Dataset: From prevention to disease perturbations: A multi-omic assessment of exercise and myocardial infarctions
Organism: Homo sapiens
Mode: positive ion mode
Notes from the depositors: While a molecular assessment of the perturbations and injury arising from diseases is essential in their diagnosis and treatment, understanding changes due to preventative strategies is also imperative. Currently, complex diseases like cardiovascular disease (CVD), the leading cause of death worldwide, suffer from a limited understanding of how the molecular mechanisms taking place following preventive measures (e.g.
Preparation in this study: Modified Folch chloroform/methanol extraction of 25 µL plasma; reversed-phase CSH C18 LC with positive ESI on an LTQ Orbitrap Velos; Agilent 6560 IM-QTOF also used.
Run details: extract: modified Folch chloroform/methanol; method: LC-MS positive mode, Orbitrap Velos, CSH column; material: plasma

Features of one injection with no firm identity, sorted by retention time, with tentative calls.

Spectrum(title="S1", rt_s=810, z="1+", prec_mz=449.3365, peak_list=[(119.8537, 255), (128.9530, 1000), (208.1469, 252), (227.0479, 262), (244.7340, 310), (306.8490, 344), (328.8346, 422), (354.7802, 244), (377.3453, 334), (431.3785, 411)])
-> Ion formula probably C26H45N2O4+. A better scan would help confirm this.

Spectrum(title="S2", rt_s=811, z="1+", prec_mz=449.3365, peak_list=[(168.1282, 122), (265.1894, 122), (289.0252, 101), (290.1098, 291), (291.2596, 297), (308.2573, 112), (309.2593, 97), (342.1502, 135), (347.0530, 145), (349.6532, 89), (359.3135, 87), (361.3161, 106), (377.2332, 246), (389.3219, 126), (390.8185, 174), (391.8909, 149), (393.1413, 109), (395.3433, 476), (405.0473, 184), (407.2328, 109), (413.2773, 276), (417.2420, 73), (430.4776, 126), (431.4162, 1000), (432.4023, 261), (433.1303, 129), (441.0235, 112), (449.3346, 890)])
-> Ion formula probably C26H45N2O4+. A better scan would help confirm this. Some main peaks are unassigned, so the spectrum may be mixed.

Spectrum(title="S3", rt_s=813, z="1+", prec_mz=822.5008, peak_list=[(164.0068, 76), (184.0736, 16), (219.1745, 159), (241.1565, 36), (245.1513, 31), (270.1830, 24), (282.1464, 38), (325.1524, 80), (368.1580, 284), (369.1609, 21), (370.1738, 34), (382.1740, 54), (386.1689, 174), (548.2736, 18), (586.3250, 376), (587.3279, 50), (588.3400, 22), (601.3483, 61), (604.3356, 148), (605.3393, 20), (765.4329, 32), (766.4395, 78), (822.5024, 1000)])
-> Ion C48H69N3NaO7+, likely [M+Na]+ of C48H69N3O7; structure open. (p = 0.89).
Assigned peaks: 164.0068 = C4H3N3NaO3+; 184.0736 = C10H11NNaO+; 219.1745 = C15H23O+; 241.1565 = C15H22NaO+; 245.1513 = C14H22NaO2+; 270.1830 = C16H25NNaO+; 282.1464 = C16H21NNaO2+; 325.1524 = C17H22N2NaO3+; 368.1580 = C18H23N3NaO4+; 370.1738 = C18H25N3NaO4+; 382.1740 = C19H25N3NaO4+; 386.1689 = C18H25N3NaO5+; 586.3250 = C33H45N3NaO5+; 588.3400 = C33H47N3NaO5+; 766.4395 = C44H61N3NaO7+; 822.5024 = C48H69N3NaO7+ precursor
Ranked candidates for C48H69N3O7 [M+Na]+: CC(C)(C)c1cc(Cn2c(=O)n(Cc3cc(C(C)(C)C)c(O)c(C(C)(C)C)c3)c(=O)n(Cc3cc(C(C)(C)C)c(O)c(C(C)(C)CO)c3)c2=O)cc(C(C)(C)C)c1O (in silico): 7%; CC(C)(C)c1cc(Cn2c(=O)n(Cc3cc(C(C)(C)C)c(O)c(C(C)(C)C)c3)c(=O)n(C(O)c3cc(C(C)(C)C)c(O)c(C(C)(C)C)c3)c2=O)cc(C(C)(C)C)c1O (in silico): 4%; CC(C)(C)c1cc(Cn2c(=O)n(Cc3cc(C(C)(C)C)c(O)c(C(C)(C)C)c3)c(=O)n(Cc3cc(C(C)(C)C)c(O)c(C(C)(C)C)c3O)c2=O)cc(C(C)(C)C)c1O (in silico): 4%; other: 85%

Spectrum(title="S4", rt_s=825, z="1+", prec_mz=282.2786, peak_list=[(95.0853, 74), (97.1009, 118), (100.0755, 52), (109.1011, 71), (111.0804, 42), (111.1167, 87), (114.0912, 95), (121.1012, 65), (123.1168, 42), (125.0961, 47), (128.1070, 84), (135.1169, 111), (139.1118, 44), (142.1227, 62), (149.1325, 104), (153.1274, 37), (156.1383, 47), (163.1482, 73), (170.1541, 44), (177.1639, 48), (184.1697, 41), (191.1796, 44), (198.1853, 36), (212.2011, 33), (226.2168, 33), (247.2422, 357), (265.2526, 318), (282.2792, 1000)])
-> Tentatively the lipid FA 18:1 amide (C18H35NO, [M+H]+). (p = 0.61).
Assigned peaks: 95.0853 = C7H11+; 97.1009 = C7H13+; 100.0755 = C5H10NO+; 109.1011 = C8H13+; 111.0804 = C7H11O+; 111.1167 = C8H15+; 114.0912 = C6H12NO+; 121.1012 = C9H13+; 123.1168 = C9H15+; 125.0961 = C8H13O+; 128.1070 = C7H14NO+; 135.1169 = C10H15+; 139.1118 = C9H15O+; 142.1227 = C8H16NO+; 149.1325 = C11H17+; 153.1274 = C10H17O+; 156.1383 = C9H18NO+; 170.1541 = C10H20NO+; 184.1697 = C11H22NO+; 198.1853 = C12H24NO+; 212.2011 = C13H26NO+; 226.2168 = C14H28NO+; 247.2422 = C18H31+; 265.2526 = C18H33O+; 282.2792 = C18H36NO+ precursor

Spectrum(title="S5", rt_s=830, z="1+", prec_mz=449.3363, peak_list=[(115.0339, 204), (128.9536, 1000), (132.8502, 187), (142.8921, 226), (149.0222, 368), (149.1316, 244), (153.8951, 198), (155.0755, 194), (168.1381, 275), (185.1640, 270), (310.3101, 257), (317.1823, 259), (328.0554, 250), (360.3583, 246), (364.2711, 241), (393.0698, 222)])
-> Ion formula probably C26H45N2O4+. A better scan would help confirm this.

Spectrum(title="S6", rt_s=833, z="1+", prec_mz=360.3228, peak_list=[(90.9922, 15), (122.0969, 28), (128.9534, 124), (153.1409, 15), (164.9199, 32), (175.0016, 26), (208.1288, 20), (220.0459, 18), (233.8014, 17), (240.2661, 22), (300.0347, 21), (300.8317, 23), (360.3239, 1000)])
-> Composition C22H43NNaO+; not identified further. Another ion of the same compound would help confirm this.

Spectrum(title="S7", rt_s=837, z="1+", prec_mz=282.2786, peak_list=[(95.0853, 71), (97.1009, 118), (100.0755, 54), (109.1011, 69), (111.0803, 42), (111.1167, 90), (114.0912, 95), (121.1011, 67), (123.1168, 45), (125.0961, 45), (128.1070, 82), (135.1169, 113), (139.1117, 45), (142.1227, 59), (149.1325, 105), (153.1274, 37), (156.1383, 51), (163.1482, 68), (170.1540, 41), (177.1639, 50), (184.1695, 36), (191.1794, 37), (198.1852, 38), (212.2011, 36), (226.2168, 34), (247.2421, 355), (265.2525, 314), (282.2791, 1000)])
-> Tentatively the lipid FA 18:1 amide (C18H35NO, [M+H]+). (p = 0.61).
Assigned peaks: 95.0853 = C7H11+; 97.1009 = C7H13+; 100.0755 = C5H10NO+; 109.1011 = C8H13+; 111.0803 = C7H11O+; 111.1167 = C8H15+; 114.0912 = C6H12NO+; 121.1011 = C9H13+; 123.1168 = C9H15+; 125.0961 = C8H13O+; 128.1070 = C7H14NO+; 135.1169 = C10H15+; 139.1117 = C9H15O+; 142.1227 = C8H16NO+; 149.1325 = C11H17+; 153.1274 = C10H17O+; 156.1383 = C9H18NO+; 170.1540 = C10H20NO+; 184.1695 = C11H22NO+; 198.1852 = C12H24NO+; 212.2011 = C13H26NO+; 226.2168 = C14H28NO+; 247.2421 = C18H31+; 265.2525 = C18H33O+; 282.2791 = C18H36NO+ precursor

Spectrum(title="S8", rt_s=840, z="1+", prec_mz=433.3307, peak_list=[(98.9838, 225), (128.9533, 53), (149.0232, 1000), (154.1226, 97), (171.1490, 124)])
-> Ion C27H45O4+, likely [M+H]+ of C27H44O4; structure open. Likely class: Benzene and substituted derivatives. A better scan would help confirm this. (p = 0.74).
Assigned peaks: 149.0232 = C8H5O3+

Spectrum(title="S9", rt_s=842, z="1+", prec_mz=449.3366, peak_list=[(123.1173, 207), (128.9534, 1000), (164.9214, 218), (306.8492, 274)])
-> Ion formula probably C26H45N2O4+. A better scan would help confirm this.

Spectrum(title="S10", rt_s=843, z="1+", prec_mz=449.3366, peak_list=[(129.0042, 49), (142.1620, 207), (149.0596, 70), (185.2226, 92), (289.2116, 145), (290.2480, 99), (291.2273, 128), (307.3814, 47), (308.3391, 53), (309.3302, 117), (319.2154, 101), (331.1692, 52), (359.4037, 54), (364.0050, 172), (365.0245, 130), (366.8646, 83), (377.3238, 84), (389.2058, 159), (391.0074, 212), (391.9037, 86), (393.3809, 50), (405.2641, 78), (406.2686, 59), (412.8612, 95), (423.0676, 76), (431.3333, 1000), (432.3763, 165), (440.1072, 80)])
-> Ion formula probably C26H45N2O4+. A better scan would help confirm this. Some main peaks are unassigned, so the spectrum may be mixed.

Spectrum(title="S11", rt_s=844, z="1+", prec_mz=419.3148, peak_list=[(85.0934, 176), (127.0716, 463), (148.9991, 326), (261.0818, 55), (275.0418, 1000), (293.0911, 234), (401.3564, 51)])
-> Composition C26H43O4+; not identified further. A better scan would help confirm this. Some main peaks are unassigned, so the spectrum may be mixed.

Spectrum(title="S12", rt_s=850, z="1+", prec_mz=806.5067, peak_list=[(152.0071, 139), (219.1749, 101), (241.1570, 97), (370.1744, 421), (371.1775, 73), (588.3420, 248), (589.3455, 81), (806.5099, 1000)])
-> [M+Na]+ of C48H69N3O6; a weak lead is CC(C)Cc1cc(Cn2c(=O)n(Cc3cc(CC(C)C)c(O)c(C(C)(C)C)c3)c(=O)n(Cc3cc(CC(C)C)c(O)c(C(C)(C)C)c3)c2=O)cc(C(C)(C)C)c1O or something close to it. Likely class: Benzene and substituted derivatives. (p = 0.50).
Assigned peaks: 152.0071 = C3H3N3NaO3+; 219.1749 = C15H23O+; 370.1744 = C18H25N3NaO4+; 806.5099 = C48H69N3NaO6+ precursor
Ranked candidates for C48H69N3O6 [M+Na]+: Irganox 3114, CC(C)(C)c1cc(Cn2c(=O)n(Cc3cc(C(C)(C)C)c(O)c(C(C)(C)C)c3)c(=O)n(Cc3cc(C(C)(C)C)c(O)c(C(C)(C)C)c3)c2=O)cc(C(C)(C)C)c1O: 30%; CC(C)Cc1cc(Cn2c(=O)n(Cc3cc(CC(C)C)c(O)c(C(C)(C)C)c3)c(=O)n(Cc3cc(CC(C)C)c(O)c(C(C)(C)C)c3)c2=O)cc(C(C)(C)C)c1O: 3%; other: 67%

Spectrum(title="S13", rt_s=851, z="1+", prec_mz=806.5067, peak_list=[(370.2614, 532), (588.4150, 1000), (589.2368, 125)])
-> Ion C48H69N3NaO6+, likely [M+Na]+ of C48H69N3O6; structure open. A better scan would help confirm this. (p = 0.75).
Assigned peaks: 370.2614 = C23H34N2O2+•
Ranked candidates for C48H69N3O6 [M+Na]+: Irganox 3114, CC(C)(C)c1cc(Cn2c(=O)n(Cc3cc(C(C)(C)C)c(O)c(C(C)(C)C)c3)c(=O)n(Cc3cc(C(C)(C)C)c(O)c(C(C)(C)C)c3)c2=O)cc(C(C)(C)C)c1O: 30%; other: 70%

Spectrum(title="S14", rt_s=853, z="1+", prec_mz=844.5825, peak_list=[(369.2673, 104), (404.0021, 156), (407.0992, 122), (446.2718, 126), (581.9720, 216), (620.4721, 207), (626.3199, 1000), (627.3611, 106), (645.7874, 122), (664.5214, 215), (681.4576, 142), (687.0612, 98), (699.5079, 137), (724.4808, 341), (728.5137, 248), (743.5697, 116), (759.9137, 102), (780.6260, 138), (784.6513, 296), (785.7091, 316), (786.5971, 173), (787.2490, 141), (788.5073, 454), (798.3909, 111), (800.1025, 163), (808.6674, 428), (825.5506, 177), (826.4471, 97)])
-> Ion formula probably C49H83NO8P+. A better scan would help confirm this.

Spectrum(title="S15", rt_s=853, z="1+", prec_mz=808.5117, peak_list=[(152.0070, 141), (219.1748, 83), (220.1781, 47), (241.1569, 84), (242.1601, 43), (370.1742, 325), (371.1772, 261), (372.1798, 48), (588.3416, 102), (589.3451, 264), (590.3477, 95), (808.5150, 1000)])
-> Ion formula probably C48H69N3NaO6+. What was isolated is the M+2 isotope of that ion. (p = 0.63)

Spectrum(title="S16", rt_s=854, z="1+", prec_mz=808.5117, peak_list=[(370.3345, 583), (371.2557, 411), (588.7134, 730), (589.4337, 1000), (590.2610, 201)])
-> Ion formula probably C48H69N3NaO6+. What was isolated is the M+2 isotope of that ion. (p = 0.63)

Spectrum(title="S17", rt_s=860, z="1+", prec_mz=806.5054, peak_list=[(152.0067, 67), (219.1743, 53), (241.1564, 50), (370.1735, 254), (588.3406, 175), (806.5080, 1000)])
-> [M+Na]+ of C48H69N3O6; a weak lead is CC(C)Cc1cc(Cn2c(=O)n(Cc3cc(CC(C)C)c(O)c(C(C)(C)C)c3)c(=O)n(Cc3cc(CC(C)C)c(O)c(C(C)(C)C)c3)c2=O)cc(C(C)(C)C)c1O or something close to it. Likely class: Benzene and substituted derivatives. (p = 0.51).
Assigned peaks: 152.0067 = C3H3N3NaO3+; 219.1743 = C15H23O+; 241.1564 = C15H22NaO+; 370.1735 = C18H25N3NaO4+; 588.3406 = C33H47N3NaO5+; 806.5080 = C48H69N3NaO6+ precursor
Ranked candidates for C48H69N3O6 [M+Na]+: Irganox 3114, CC(C)(C)c1cc(Cn2c(=O)n(Cc3cc(C(C)(C)C)c(O)c(C(C)(C)C)c3)c(=O)n(Cc3cc(C(C)(C)C)c(O)c(C(C)(C)C)c3)c2=O)cc(C(C)(C)C)c1O: 30%; CC(C)Cc1cc(Cn2c(=O)n(Cc3cc(CC(C)C)c(O)c(C(C)(C)C)c3)c(=O)n(Cc3cc(CC(C)C)c(O)c(C(C)(C)C)c3)c2=O)cc(C(C)(C)C)c1O: 3%; other: 67%

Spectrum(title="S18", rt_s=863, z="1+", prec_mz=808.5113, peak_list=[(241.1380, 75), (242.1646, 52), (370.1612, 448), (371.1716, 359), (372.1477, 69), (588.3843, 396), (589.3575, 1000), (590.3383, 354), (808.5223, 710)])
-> Ion formula probably C48H69N3NaO6+. What was isolated is the M+2 isotope of that ion. (p = 0.59)

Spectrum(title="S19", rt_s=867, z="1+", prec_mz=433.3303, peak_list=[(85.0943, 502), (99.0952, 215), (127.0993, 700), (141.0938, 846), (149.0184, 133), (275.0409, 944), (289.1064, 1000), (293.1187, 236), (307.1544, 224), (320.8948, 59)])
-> Ion formula probably C27H45O4+. A better scan would help confirm this. Some main peaks are unassigned, so the spectrum may be mixed.
